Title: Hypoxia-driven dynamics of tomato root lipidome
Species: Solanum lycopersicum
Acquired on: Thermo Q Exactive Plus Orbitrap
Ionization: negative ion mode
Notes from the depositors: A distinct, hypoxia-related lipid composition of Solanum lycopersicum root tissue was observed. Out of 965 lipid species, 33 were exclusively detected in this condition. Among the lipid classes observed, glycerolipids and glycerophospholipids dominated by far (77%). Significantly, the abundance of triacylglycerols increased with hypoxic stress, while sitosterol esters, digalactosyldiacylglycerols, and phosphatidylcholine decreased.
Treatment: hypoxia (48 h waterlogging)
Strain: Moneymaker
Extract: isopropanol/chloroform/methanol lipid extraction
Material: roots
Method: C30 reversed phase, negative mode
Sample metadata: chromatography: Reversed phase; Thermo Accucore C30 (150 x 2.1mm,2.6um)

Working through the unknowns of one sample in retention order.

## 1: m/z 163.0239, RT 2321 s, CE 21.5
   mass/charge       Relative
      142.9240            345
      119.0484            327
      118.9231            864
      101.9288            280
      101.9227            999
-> Likely inorganic or metal-containing ion. The spectrum may be mixed.

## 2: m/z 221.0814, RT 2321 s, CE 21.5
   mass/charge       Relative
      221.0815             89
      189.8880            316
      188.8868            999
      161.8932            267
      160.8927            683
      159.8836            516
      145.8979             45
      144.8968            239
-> Ion formula probably C12H13O4-. Some main peaks are unassigned, so the spectrum may be mixed. The spectrum may be mixed.

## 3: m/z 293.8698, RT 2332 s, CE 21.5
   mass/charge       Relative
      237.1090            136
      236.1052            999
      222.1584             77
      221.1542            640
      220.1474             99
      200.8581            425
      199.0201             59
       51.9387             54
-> Likely inorganic or metal-containing ion. This scan alone may not settle the call. The spectrum may be mixed.
